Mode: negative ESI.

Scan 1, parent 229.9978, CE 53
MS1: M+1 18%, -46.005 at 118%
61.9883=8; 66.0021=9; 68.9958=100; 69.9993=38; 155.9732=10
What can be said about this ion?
Best ion formula, uncertain: C4H3F6O4-. The selected precursor is its M+1 isotope peak. Confidence 0.62. tR 1239 s.

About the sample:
MS platform: Thermo Q Exactive Orbitrap
Study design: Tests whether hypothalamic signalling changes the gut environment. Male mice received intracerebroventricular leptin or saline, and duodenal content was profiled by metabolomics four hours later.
Sample metadata: run type: blank
Project: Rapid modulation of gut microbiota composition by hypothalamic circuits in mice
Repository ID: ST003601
